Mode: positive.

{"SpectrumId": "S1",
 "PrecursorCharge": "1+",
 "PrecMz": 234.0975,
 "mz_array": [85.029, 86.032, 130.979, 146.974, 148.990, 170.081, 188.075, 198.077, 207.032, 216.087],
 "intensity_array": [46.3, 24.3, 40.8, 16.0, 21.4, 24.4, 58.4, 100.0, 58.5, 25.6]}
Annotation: Best ion formula, uncertain: C9H16NO6+. Some main peaks are unassigned, so the spectrum may be mixed. RT = 37 s

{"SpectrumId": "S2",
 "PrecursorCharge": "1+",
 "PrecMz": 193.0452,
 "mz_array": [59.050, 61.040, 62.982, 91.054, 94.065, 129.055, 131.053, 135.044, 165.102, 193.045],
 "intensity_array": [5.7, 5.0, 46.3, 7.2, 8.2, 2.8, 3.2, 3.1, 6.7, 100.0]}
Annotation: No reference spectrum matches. No confident formula. By mass alone: 91.054 C7H7+. RT = 37 s

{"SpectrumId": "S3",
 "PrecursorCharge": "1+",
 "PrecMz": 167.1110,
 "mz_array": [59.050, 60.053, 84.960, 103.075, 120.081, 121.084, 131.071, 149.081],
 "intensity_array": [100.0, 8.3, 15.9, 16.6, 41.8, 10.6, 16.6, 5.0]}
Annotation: Likely formula C6H12O4 ([M+NH4]+, ion C6H16NO4+). The selected precursor is its M+1 isotope peak. Confidence 0.92. RT = 39 s

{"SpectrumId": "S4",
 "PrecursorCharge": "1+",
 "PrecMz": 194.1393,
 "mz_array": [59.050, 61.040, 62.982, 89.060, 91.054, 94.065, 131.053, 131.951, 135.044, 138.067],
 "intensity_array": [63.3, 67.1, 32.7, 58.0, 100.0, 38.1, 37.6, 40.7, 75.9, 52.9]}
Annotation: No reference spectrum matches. No confident formula. By mass alone: 89.060 C4H9O2+, 59.050 C3H7O+. RT = 40 s

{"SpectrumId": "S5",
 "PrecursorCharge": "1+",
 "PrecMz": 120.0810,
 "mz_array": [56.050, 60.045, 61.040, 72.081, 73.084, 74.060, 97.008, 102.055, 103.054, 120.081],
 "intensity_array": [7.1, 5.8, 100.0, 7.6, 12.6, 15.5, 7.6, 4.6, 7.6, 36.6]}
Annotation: The ion is C8H10N+. This scan alone may not settle the call. Some main peaks are unassigned, so the spectrum may be mixed. RT = 40 s

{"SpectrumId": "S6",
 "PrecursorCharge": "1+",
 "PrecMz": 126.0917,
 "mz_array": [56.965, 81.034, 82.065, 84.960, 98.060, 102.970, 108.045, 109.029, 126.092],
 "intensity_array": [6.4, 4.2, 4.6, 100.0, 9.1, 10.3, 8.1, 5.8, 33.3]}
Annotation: Best ion formula, uncertain: C7H12NO+. Possibly formed in the source. Some main peaks are unassigned, so the spectrum may be mixed. RT = 45 s

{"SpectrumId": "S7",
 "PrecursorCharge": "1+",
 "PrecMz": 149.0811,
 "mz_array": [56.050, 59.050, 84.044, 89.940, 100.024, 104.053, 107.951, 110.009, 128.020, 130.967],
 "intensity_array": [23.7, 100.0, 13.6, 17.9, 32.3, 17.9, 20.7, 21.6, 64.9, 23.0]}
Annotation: Likely formula C6H12O4 ([M+H]+, ion C6H13O4+). Some main peaks are unassigned, so the spectrum may be mixed. RT = 49 s

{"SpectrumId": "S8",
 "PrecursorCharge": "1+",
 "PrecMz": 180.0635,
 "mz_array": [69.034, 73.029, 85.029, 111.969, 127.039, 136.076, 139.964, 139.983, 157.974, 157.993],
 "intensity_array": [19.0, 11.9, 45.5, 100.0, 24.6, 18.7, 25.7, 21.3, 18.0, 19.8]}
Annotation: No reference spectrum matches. No confident formula. By mass alone: 127.039 C6H7O3+, 85.029 C4H5O2+, 73.029 C3H5O2+, 69.034 C4H5O+. RT = 57 s

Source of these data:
Sample origin: Homo sapiens
Mass spectrometer: Q Exactive
Study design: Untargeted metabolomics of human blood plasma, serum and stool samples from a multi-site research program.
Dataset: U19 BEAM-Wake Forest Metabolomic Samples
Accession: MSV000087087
